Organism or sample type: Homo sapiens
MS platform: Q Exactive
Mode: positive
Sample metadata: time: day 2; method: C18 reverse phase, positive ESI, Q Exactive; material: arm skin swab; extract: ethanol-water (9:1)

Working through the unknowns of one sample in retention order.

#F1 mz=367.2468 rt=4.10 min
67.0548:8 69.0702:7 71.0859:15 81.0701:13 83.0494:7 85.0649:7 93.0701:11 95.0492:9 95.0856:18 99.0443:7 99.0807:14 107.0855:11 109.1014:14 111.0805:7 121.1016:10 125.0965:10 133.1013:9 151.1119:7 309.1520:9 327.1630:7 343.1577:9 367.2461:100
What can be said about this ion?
Best ion formula, uncertain: C21H35O5+. Estimated probability 0.62.
Peak assignments: 67.0548: C5H7+ | 69.0702: C5H9+ | 71.0859: C5H11+ | 81.0701: C6H9+ | 83.0494: C5H7O+ | 85.0649: C5H9O+ | 93.0701: C7H9+ | 95.0492: C6H7O+ | 95.0856: C7H11+ | 99.0443: C5H7O2+ | 99.0807: C6H11O+ | 107.0855: C8H11+ | 109.1014: C8H13+ | 111.0805: C7H11O+ | 133.1013: C10H13+ | 151.1119: C10H15O+ | 367.2461: C21H35O5+ precursor

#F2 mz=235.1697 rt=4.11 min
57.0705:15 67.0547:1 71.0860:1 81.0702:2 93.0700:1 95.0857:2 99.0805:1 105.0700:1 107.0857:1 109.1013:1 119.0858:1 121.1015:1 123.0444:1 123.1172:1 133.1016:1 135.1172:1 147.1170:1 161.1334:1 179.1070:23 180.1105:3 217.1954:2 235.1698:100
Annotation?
[M+H]+ of C15H22O2, probably 3,5-Ditert-butyl-4-hydroxybenzaldehyde, CC(C)(C)c1cc(C=O)cc(C(C)(C)C)c1O. Estimated probability 0.83.
Peak assignments: 57.0705: C4H9+ | 71.0860: C5H11+ | 81.0702: C6H9+ | 93.0700: C7H9+ | 95.0857: C7H11+ | 99.0805: C6H11O+ | 105.0700: C8H9+ | 107.0857: C8H11+ | 109.1013: C8H13+ | 119.0858: C9H11+ | 123.0444: C7H7O2+ | 133.1016: C10H13+ | 135.1172: C10H15+ | 161.1334: C12H17+ (loss of C3H6O2) | 179.1070: C11H15O2+ (loss of C4H8) | 235.1698: C15H23O2+ precursor
Possible structures for C15H22O2 [M+H]+ (probability): 3,5-Ditert-butyl-4-hydroxybenzaldehyde, CC(C)(C)c1cc(C=O)cc(C(C)(C)C)c1O: 83% | 3,5-Di-tert-butylsalicylaldehyde, CC(C)(C)c1cc(C=O)c(O)c(C(C)(C)C)c1: 6% | none of these: 11%

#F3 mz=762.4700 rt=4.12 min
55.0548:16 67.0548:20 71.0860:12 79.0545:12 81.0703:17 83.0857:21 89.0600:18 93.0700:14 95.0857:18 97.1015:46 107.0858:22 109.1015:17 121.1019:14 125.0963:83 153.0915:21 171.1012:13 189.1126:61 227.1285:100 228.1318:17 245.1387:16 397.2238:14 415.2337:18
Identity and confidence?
Low-mass fragments fit 109.1015 C8H13+, 107.0858 C8H11+, 97.1015 C7H13+, 95.0857 C7H11+, 93.0700 C7H9+, 89.0600 C4H9O2+, 83.0857 C6H11+, 81.0703 C6H9+, 79.0545 C6H7+, 71.0860 C5H11+, 67.0548 C5H7+, 55.0548 C4H7+.

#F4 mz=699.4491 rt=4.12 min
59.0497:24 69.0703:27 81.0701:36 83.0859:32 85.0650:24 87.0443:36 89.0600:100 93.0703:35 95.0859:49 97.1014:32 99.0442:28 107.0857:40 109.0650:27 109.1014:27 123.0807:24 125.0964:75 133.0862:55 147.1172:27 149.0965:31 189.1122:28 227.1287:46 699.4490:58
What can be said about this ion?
Low-mass fragments fit 147.1172 C11H15+, 109.1014 C8H13+, 107.0857 C8H11+, 97.1014 C7H13+, 95.0859 C7H11+, 93.0703 C7H9+, 89.0600 C4H9O2+, 87.0443 C4H7O2+, 83.0859 C6H11+, 81.0701 C6H9+, 69.0703 C5H9+, 59.0497 C3H7O+. Tentative formulas, best first: C41H63O9+ (score 0.13, explains 100%).

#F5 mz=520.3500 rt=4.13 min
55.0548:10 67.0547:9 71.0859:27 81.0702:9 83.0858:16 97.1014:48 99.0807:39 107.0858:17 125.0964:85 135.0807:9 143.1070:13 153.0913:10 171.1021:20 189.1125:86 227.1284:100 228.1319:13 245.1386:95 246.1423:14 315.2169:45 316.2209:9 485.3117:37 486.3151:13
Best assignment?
Ion C26H50NO9+, likely [M+NH4]+ of C26H46O9; structure open. Estimated probability 0.78.
Peak assignments: 55.0548: C4H7+ | 67.0547: C5H7+ | 71.0859: C5H11+ | 81.0702: C6H9+ | 83.0858: C6H11+ | 97.1014: C7H13+ | 99.0807: C6H11O+ | 107.0858: C8H11+ | 143.1070: C8H15O2+ | 153.0913: C9H13O2+ | 171.1021: C9H15O3+ | 189.1125: C9H17O4+ | 227.1284: C12H19O4+ | 245.1386: C12H21O5+ | 315.2169: C17H31O5+ | 485.3117: C26H45O8+ (loss of H2O + NH3)

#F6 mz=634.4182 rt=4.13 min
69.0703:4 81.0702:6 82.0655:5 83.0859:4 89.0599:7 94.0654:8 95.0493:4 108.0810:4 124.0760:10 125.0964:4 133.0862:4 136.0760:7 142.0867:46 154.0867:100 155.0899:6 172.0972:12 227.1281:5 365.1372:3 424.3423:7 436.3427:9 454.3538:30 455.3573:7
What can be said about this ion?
Neutral losses: C6H12O6 to 454.3538. Low-mass fragments fit 94.0654 C6H8N+, 89.0599 C4H9O2+, 81.0702 C6H9+. Tentative formulas, best first: C32H60NO11+ (score 0.38, explains 92%).

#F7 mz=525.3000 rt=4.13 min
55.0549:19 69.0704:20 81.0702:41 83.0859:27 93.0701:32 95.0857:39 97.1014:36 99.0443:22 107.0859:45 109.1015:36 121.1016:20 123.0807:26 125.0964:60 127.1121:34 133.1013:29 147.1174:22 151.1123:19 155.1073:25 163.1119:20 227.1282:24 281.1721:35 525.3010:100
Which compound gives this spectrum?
Low-mass fragments fit 155.1073 C9H15O2+, 151.1123 C10H15O+, 147.1174 C11H15+, 133.1013 C10H13+, 109.1015 C8H13+, 107.0859 C8H11+, 97.1014 C7H13+, 95.0857 C7H11+, 93.0701 C7H9+, 83.0859 C6H11+, 81.0702 C6H9+, 69.0704 C5H9+, 55.0549 C4H7+. Tentative formulas, best first: C35H41O4+ (score 0.37, explains 95%); C27H45N2O6S+ (score 0.12, explains 100%).

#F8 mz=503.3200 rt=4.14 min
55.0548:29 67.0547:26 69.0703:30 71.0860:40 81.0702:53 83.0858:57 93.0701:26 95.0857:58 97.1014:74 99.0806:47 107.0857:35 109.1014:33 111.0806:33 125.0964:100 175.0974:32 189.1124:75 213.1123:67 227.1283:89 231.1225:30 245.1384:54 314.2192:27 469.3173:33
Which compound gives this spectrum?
Low-mass fragments fit 109.1014 C8H13+, 107.0857 C8H11+, 97.1014 C7H13+, 95.0857 C7H11+, 93.0701 C7H9+, 83.0858 C6H11+, 81.0702 C6H9+, 71.0860 C5H11+, 69.0703 C5H9+, 67.0547 C5H7+, 55.0548 C4H7+.

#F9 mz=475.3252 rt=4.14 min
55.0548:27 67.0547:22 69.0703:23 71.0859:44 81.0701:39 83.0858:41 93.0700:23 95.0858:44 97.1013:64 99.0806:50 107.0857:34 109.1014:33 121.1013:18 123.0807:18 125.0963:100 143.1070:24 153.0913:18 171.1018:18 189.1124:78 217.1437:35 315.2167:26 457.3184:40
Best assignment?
Tentative formulas, best first: C25H47O8+ (score 0.57, explains 100%); C23H48NaO8+ (score 0.19, explains 95%). Top candidate: [M+H]+ of C25H46O8. Assuming C25H47O8+: fragments: 457.3184 C25H45O7+, 315.2167 C17H31O5+, 217.1437 C11H21O4+, 189.1124 C9H17O4+, 171.1018 C9H15O3+, 153.0913 C9H13O2+, 143.1070 C8H15O2+, 109.1014 C8H13+, 107.0857 C8H11+, 99.0806 C6H11O+, 97.1013 C7H13+, 95.0858 C7H11+, 93.0700 C7H9+, 83.0858 C6H11+, 81.0701 C6H9+, 71.0859 C5H11+, 69.0703 C5H9+, 67.0547 C5H7+, 55.0548 C4H7+.

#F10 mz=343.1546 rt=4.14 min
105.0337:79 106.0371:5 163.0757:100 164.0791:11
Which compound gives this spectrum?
Tentatively Di(propylene glycol) dibenzoate, CC(COCC(C)OC(=O)c1ccccc1)OC(=O)c1ccccc1 (C20H22O5, [M+H]+). Class: Benzene and substituted derivatives. Estimated probability 0.61.
Peak assignments: 105.0337: C7H5O+ | 163.0757: C10H11O2+
Possible structures for C20H22O5 [M+H]+ (probability): Di(propylene glycol) dibenzoate, CC(COCC(C)OC(=O)c1ccccc1)OC(=O)c1ccccc1: 61% | 2-(2-benzoyloxypropoxy)propyl benzoate, CC(COC(=O)c1ccccc1)OCC(C)OC(=O)c1ccccc1: 11% | 3-(3-benzoyloxypropoxy)propyl benzoate, O=C(OCCCOCCCOC(=O)c1ccccc1)c1ccccc1: 10% | 2-(1-benzoyloxypropan-2-yloxy)propyl benzoate, CC(COC(=O)c1ccccc1)OC(C)COC(=O)c1ccccc1: 9% | none of these: 9%

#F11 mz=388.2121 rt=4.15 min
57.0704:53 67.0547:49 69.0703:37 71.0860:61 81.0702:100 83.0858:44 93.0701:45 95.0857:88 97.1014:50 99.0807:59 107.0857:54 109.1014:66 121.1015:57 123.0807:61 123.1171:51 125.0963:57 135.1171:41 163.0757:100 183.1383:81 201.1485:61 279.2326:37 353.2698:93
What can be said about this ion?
Composition C22H30NO5+; not identified further. A better scan would help confirm this. Estimated probability 0.95.
Peak assignments: 57.0704: C4H9+ | 67.0547: C5H7+ | 69.0703: C5H9+ | 71.0860: C5H11+ | 81.0702: C6H9+ | 83.0858: C6H11+ | 93.0701: C7H9+ | 95.0857: C7H11+ | 97.1014: C7H13+ | 99.0807: C6H11O+ | 107.0857: C8H11+ | 109.1014: C8H13+ | 123.1171: C9H15+ | 135.1171: C10H15+ | 163.0757: C10H11O2+ | 183.1383: C11H19O2+ | 201.1485: C11H21O3+

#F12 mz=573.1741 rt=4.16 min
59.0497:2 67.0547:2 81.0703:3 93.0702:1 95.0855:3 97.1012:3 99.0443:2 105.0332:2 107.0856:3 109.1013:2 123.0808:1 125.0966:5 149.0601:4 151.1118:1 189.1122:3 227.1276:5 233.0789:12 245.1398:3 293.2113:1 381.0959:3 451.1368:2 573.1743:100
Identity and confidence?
Ion C30H30NaO10+, likely [M+Na]+ of C30H30O10; structure open. A better scan would help confirm this. Estimated probability 0.75.
Peak assignments: 59.0497: C3H7O+ | 67.0547: C5H7+ | 81.0703: C6H9+ | 93.0702: C7H9+ | 95.0855: C7H11+ | 97.1012: C7H13+ | 99.0443: C5H7O2+ | 105.0332: C7H5O+ | 107.0856: C8H11+ | 109.1013: C8H13+ | 149.0601: C9H9O2+ | 151.1118: C10H15O+ | 189.1122: C9H17O4+ | 227.1276: C12H19O4+ | 233.0789: C11H14NaO4+ | 245.1398: C12H21O5+ | 573.1743: C30H30NaO10+ precursor
Possible structures for C30H30O10 [M+Na]+ (probability): O=C(OCCOCCOC(=O)c1ccccc1C(=O)OCCOCCOC(=O)c1ccccc1)c1ccccc1 (in silico): 16% | none of these: 84%

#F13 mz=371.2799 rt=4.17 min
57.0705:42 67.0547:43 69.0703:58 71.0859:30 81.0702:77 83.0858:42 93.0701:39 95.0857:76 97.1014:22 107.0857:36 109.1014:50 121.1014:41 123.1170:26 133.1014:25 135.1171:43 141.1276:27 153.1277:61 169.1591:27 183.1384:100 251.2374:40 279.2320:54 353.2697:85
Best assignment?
A weak lead: MG 18:2;O, C21H38O5, [M+H]+. Estimated probability 0.55.
Peak assignments: 57.0705: C4H9+ | 67.0547: C5H7+ | 69.0703: C5H9+ | 71.0859: C5H11+ | 81.0702: C6H9+ | 83.0858: C6H11+ | 93.0701: C7H9+ | 95.0857: C7H11+ | 97.1014: C7H13+ | 107.0857: C8H11+ | 109.1014: C8H13+ | 123.1170: C9H15+ | 133.1014: C10H13+ | 135.1171: C10H15+ | 141.1276: C9H17O+ | 153.1277: C10H17O+ | 169.1591: C11H21O+ | 183.1384: C11H19O2+ | 251.2374: C17H31O+ | 279.2320: C18H31O2+ (loss of C3H8O3) | 353.2697: C21H37O4+ (loss of H2O)

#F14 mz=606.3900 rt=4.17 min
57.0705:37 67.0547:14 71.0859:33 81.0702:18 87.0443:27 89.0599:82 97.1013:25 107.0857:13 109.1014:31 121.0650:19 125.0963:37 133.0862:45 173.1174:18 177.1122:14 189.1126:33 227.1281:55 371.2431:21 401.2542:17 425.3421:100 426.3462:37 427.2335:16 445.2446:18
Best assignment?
Low-mass fragments fit 109.1014 C8H13+, 107.0857 C8H11+, 97.1013 C7H13+, 89.0599 C4H9O2+, 87.0443 C4H7O2+, 81.0702 C6H9+, 71.0859 C5H11+, 67.0547 C5H7+, 57.0705 C4H9+.

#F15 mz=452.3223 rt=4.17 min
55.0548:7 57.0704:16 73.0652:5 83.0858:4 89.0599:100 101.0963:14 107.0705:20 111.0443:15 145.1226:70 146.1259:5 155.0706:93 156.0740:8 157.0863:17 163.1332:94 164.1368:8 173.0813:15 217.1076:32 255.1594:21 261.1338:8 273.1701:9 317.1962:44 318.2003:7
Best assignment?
[M+NH4]+ of C22H42O8, probably Bis[2-(2-butoxyethoxy)ethyl] hexandioate, CCCCOCCOCCOC(=O)CCCCC(=O)OCCOCCOCCCC. Estimated probability 0.71.
Peak assignments: 55.0548: C4H7+ | 57.0704: C4H9+ | 73.0652: C4H9O+ | 83.0858: C6H11+ | 89.0599: C4H9O2+ | 101.0963: C6H13O+ | 107.0705: C4H11O3+ | 111.0443: C6H7O2+ | 145.1226: C8H17O2+ | 155.0706: C8H11O3+ | 157.0863: C8H13O3+ | 163.1332: C8H19O3+ | 173.0813: C8H13O4+ | 217.1076: C10H17O5+
Possible structures for C22H42O8 [M+NH4]+ (probability): Bis[2-(2-butoxyethoxy)ethyl] hexandioate, CCCCOCCOCCOC(=O)CCCCC(=O)OCCOCCOCCCC: 71% | bis[2-(2-butoxyethoxy)ethyl] 2-propylpropanedioate, CCCCOCCOCCOC(=O)C(CCC)C(=O)OCCOCCOCCCC: 3% | none of these: 26%
